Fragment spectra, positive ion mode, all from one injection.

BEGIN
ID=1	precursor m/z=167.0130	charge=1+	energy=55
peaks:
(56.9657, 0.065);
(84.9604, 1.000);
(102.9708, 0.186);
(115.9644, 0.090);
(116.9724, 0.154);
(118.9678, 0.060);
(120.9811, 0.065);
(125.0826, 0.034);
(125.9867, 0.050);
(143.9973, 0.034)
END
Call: Reads as inorganic or metal-containing ion. Eluted at 16.6 min.

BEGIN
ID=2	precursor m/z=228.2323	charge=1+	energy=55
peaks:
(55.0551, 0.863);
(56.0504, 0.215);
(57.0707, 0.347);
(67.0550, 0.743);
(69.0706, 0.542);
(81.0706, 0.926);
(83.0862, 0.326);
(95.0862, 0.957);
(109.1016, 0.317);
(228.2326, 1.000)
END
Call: Ion C14H30NO+, likely [M+H]+ of C14H29NO; structure open. Eluted at 16.6 min.
Annotated peaks: 55.0551 = C4H7+ | 56.0504 = C3H6N+ | 57.0707 = C4H9+ | 67.0550 = C5H7+ | 69.0706 = C5H9+ | 81.0706 = C6H9+ | 83.0862 = C6H11+ | 95.0862 = C7H11+ | 109.1016 = C8H13+ | 228.2326 = C14H30NO+ precursor

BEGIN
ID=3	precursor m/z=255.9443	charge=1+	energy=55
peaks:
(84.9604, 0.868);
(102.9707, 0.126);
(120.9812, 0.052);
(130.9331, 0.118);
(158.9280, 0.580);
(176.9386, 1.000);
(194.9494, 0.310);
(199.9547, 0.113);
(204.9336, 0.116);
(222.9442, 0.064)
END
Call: Reads as inorganic or metal-containing ion. Eluted at 16.7 min.

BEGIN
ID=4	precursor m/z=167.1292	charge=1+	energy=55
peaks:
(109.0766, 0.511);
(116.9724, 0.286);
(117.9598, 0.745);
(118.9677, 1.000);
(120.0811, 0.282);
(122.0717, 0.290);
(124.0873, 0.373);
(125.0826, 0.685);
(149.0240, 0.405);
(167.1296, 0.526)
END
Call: Ion formula probably C8H15N4+. Eluted at 16.5 min.
Annotated peaks: 109.0766 = C6H9N2+ (loss of C2H6N2) | 122.0717 = C6H8N3+ (loss of C2H7N) | 124.0873 = C6H10N3+ (loss of C2H5N) | 125.0826 = C5H9N4+ (loss of C3H6) | 167.1296 = C8H15N4+ precursor

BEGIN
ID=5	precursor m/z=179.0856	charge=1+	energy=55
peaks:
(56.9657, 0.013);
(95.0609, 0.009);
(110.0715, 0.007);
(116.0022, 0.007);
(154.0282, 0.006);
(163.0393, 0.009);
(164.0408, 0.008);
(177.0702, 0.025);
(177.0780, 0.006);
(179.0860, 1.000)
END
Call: Ion formula probably C14H11+. Eluted at 16.7 min.

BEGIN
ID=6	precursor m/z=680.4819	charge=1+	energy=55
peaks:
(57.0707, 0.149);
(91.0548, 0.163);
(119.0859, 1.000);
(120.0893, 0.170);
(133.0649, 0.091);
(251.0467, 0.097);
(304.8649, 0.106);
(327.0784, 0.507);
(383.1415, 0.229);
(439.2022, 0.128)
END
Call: Ion C42H67NO4P+, likely [M+NH4]+ of C42H63O4P; structure open. Likely class: Organic phosphoric acids and derivatives. Eluted at 16.5 min.
Annotated peaks: 57.0707 = C4H9+ | 91.0548 = C7H7+ | 119.0859 = C9H11+ | 133.0649 = C9H9O+ | 383.1415 = C22H24O4P+
Structure candidates for C42H63O4P [M+NH4]+, most likely first: Tris(2,4-di-tert-butylphenyl)phosphate, CC(C)(C)c1ccc(OP(=O)(Oc2ccc(C(C)(C)C)cc2C(C)(C)C)Oc2ccc(C(C)(C)C)cc2C(C)(C)C)c(C(C)(C)C)c1 0.24 | tris[2-(2,4,4-trimethylpentan-2-yl)phenyl] phosphate, CC(C)(C)CC(C)(C)c1ccccc1OP(=O)(Oc1ccccc1C(C)(C)CC(C)(C)C)Oc1ccccc1C(C)(C)CC(C)(C)C 0.04 | tris[4-(2,4,4-trimethylpentan-2-yl)phenyl] phosphate, CC(C)(C)CC(C)(C)c1ccc(OP(=O)(Oc2ccc(C(C)(C)CC(C)(C)C)cc2)Oc2ccc(C(C)(C)CC(C)(C)C)cc2)cc1 0.03 | not listed 0.69

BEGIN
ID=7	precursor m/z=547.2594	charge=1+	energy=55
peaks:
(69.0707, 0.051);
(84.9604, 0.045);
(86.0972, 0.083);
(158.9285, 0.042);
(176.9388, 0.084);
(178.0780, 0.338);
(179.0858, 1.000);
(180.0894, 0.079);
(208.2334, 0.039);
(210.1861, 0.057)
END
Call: Ion formula probably C35H35N2O4+. Eluted at 16.7 min.
Annotated peaks: 69.0707 = C5H9+ | 86.0972 = C5H12N+ | 178.0780 = C14H10+• | 179.0858 = C14H11+ | 210.1861 = C13H24NO+

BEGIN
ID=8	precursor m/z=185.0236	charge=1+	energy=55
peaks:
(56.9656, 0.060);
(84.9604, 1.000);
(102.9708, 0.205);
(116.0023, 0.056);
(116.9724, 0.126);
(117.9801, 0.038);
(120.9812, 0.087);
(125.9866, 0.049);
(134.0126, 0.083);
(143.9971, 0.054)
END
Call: Reads as inorganic or metal-containing ion. Eluted at 16.6 min.

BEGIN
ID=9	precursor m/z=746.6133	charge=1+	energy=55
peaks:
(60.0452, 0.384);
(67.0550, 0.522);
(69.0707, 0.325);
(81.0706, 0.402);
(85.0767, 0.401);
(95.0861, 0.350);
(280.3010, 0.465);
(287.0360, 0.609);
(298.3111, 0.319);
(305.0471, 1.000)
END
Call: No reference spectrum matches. No confident formula. Small ions: 95.0861 C7H11+, 85.0767 C4H9N2+, 81.0706 C6H9+, 69.0707 C5H9+, 67.0550 C5H7+, 60.0452 C2H6NO+. Eluted at 16.6 min.

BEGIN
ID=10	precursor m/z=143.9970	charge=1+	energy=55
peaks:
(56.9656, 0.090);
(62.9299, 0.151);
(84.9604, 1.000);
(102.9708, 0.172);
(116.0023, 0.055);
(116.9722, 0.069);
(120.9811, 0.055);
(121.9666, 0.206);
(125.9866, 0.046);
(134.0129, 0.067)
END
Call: Reads as inorganic or metal-containing ion. Eluted at 16.6 min.

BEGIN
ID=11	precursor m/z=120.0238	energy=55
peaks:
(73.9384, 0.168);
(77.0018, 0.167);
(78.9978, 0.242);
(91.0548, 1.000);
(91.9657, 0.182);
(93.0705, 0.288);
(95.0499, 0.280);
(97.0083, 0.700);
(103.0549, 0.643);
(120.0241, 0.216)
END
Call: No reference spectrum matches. No confident formula. Eluted at 16.8 min.

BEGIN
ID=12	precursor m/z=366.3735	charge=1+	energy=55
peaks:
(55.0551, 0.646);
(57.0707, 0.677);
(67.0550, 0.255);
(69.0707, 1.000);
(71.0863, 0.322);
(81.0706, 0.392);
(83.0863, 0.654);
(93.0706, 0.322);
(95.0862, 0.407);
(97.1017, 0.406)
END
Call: Ion C24H48NO+, likely [M+H]+ of C24H47NO; structure open. Likely class: Fatty Acyls. Eluted at 16.6 min.
Annotated peaks: 55.0551 = C4H7+ | 57.0707 = C4H9+ | 67.0550 = C5H7+ | 69.0707 = C5H9+ | 71.0863 = C5H11+ | 81.0706 = C6H9+ | 83.0863 = C6H11+ | 93.0706 = C7H9+ | 95.0862 = C7H11+ | 97.1017 = C7H13+

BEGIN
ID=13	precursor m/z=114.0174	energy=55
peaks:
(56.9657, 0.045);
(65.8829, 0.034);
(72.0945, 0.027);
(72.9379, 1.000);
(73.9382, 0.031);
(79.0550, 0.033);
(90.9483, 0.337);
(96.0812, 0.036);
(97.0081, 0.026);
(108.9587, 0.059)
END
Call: Reads as inorganic or metal-containing ion. The spectrum may be mixed. Eluted at 16.8 min.

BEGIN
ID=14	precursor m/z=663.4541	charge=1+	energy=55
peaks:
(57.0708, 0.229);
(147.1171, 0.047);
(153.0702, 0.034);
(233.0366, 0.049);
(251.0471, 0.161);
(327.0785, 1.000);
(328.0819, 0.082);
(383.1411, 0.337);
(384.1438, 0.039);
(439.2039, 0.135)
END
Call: Ion C42H64O4P+, likely [M+H]+ of C42H63O4P; structure open. Eluted at 16.7 min.

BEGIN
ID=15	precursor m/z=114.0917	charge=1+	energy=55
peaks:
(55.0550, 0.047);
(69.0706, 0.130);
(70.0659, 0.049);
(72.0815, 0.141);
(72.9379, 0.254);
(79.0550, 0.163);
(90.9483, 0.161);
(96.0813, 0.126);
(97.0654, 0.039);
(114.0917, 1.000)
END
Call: The ion is C6H12NO+. The spectrum may be mixed. Eluted at 16.5 min.
Annotated peaks: 55.0550 = C4H7+ (loss of C2H5NO) | 69.0706 = C5H9+ (loss of CH3NO) | 70.0659 = C4H8N+ (loss of C2H4O) | 72.0815 = C4H10N+ (loss of C2H2O) | 79.0550 = C6H7+ (loss of H2O + NH3) | 96.0813 = C6H10N+ (loss of H2O) | 97.0654 = C6H9O+ (loss of NH3) | 114.0917 = C6H12NO+ precursor

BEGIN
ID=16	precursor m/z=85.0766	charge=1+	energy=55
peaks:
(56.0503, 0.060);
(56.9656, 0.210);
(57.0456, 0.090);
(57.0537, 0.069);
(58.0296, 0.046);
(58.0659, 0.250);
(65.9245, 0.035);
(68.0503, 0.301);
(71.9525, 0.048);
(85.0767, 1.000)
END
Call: Ion C4H9N2+, likely [M+H]+ of C4H8N2; structure open. Eluted at 16.6 min.
Annotated peaks: 56.0503 = C3H6N+ (loss of CH3N) | 57.0456 = C2H5N2+ (loss of C2H4) | 58.0659 = C3H8N+ (loss of HCN) | 68.0503 = C4H6N+ (loss of NH3) | 85.0767 = C4H9N2+ precursor

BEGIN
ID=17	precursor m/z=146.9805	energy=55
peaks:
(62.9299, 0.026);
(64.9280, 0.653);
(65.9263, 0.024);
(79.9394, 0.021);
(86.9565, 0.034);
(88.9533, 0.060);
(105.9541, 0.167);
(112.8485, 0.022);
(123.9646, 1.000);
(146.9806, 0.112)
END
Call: Reads as inorganic or metal-containing ion. Eluted at 16.8 min.

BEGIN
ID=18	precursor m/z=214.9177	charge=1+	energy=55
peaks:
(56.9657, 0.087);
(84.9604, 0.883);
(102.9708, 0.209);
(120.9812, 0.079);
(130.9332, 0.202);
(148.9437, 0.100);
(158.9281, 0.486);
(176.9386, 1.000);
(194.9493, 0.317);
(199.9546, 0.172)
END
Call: Reads as inorganic or metal-containing ion. Eluted at 16.6 min.

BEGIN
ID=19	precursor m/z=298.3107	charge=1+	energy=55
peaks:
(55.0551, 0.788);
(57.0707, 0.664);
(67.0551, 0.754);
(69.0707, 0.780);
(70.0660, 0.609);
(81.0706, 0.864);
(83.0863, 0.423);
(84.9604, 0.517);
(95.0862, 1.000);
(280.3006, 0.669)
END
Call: Ion C19H40NO+, likely [M+H]+ of C19H39NO; structure open. Eluted at 16.6 min.
Annotated peaks: 55.0551 = C4H7+ | 57.0707 = C4H9+ | 67.0551 = C5H7+ | 69.0707 = C5H9+ | 70.0660 = C4H8N+ | 81.0706 = C6H9+ | 83.0863 = C6H11+ | 95.0862 = C7H11+ | 280.3006 = C19H38N+ (loss of H2O)

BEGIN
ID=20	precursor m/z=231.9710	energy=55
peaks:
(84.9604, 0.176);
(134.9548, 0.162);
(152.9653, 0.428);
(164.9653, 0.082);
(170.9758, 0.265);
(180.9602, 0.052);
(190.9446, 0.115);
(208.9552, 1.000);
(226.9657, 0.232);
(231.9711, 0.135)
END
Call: Reads as inorganic or metal-containing ion. Eluted at 16.8 min.

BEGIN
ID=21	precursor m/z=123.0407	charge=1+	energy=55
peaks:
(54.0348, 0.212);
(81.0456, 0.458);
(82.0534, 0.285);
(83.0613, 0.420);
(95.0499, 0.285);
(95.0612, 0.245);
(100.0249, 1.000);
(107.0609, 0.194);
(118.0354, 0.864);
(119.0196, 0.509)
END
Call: Reads as magnesium adduct ion (MgC4H7N2O+). This scan alone may not settle the call. Eluted at 16.6 min.

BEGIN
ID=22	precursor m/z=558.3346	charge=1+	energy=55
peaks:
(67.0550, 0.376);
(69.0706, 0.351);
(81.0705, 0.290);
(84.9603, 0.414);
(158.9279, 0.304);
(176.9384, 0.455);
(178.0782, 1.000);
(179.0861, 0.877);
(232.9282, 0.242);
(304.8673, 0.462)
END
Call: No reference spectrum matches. No confident formula. Small ions: 81.0705 C6H9+, 69.0706 C5H9+, 67.0550 C5H7+. Eluted at 16.7 min.

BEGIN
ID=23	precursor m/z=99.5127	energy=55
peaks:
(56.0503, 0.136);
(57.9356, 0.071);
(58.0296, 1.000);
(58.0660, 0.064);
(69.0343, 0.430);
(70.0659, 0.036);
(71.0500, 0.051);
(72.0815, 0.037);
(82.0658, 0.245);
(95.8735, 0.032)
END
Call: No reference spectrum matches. No confident formula. The spectrum may be mixed. Eluted at 16.5 min.

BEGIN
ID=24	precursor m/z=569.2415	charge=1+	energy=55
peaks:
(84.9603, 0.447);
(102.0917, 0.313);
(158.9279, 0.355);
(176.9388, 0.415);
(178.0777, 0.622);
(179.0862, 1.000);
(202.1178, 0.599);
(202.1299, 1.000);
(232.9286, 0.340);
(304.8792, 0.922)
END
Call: Ion formula probably C35H34N2NaO4+. Another ion of the same compound would help confirm this. Much of the strong signal is not assigned to this ion. Eluted at 16.8 min.

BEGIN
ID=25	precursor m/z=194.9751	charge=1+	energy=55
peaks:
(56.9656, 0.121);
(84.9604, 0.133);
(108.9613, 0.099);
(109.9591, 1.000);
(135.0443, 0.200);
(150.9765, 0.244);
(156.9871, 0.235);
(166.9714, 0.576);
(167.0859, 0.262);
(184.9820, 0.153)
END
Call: Reads as inorganic or metal-containing ion. Eluted at 16.8 min.

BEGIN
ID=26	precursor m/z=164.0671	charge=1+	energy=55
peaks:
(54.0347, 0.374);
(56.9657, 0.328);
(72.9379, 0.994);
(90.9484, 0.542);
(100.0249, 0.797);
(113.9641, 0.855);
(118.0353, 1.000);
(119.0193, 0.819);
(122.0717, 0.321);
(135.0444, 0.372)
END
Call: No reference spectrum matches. No confident formula. Eluted at 16.6 min.

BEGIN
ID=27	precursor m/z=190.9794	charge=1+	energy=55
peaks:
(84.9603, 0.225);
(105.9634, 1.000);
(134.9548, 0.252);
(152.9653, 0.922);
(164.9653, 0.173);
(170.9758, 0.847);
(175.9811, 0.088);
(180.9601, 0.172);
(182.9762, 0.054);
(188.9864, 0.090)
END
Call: Reads as inorganic or metal-containing ion. Eluted at 16.8 min.

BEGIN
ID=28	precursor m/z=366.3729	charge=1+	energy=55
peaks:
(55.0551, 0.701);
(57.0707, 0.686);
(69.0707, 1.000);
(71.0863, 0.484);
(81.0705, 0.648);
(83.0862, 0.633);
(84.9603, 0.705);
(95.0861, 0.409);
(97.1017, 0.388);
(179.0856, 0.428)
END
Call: Ion C24H48NO+, likely [M+H]+ of C24H47NO; structure open. Likely class: Fatty Acyls. Eluted at 16.8 min.
Annotated peaks: 55.0551 = C4H7+ | 57.0707 = C4H9+ | 69.0707 = C5H9+ | 71.0863 = C5H11+ | 81.0705 = C6H9+ | 83.0862 = C6H11+ | 95.0861 = C7H11+ | 97.1017 = C7H13+

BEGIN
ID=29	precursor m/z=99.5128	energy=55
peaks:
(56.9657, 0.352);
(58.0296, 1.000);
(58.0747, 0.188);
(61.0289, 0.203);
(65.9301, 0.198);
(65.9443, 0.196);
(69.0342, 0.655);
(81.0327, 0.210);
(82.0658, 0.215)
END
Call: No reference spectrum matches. No confident formula. The spectrum may be mixed. Eluted at 16.8 min.

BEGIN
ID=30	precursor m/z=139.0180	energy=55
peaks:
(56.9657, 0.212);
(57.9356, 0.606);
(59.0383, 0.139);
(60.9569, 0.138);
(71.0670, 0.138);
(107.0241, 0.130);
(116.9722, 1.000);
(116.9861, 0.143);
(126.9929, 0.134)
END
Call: Reads as inorganic or metal-containing ion. The spectrum may be mixed. Eluted at 16.9 min.

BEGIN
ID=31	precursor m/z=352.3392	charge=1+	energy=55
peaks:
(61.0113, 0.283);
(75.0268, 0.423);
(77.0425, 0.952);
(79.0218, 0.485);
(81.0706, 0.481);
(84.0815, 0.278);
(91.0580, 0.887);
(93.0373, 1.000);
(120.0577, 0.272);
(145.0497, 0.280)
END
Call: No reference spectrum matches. No confident formula. Small ions: 84.0815 C5H10N+, 81.0706 C6H9+. Possible markers: 84.0815 (lysine or pipecolate immonium). Eluted at 16.8 min.

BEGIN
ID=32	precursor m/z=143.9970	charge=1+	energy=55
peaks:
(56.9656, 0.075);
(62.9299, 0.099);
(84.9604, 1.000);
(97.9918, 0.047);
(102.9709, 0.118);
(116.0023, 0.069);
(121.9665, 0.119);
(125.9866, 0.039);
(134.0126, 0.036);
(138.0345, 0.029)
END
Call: Reads as inorganic or metal-containing ion. Eluted at 16.8 min.

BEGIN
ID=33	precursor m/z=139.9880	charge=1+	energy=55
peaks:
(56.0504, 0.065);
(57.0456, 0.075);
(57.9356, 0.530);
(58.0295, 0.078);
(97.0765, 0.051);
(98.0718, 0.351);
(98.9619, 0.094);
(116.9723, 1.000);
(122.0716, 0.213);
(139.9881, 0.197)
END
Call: Reads as nickel adduct ion (NiC4H6N2+). Eluted at 16.5 min.

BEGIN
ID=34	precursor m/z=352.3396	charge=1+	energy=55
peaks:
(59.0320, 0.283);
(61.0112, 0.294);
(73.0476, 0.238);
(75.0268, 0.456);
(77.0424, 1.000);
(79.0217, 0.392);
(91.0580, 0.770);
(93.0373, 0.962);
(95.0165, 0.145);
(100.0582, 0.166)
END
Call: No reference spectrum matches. No confident formula. Eluted at 16.6 min.

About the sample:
Species: Bacteroides fragilis
MS platform: Thermo Q-Exactive HF
Study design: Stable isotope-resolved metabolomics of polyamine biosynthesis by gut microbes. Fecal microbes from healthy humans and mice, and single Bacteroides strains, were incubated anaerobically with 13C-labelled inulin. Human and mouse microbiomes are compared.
Sample metadata: treatment: 13C-labelled inulin tracer; method: Fmoc-derivatization-LC-HRMS; strain: ATCC 25285; material: microbial cells; time: 24 h
Project: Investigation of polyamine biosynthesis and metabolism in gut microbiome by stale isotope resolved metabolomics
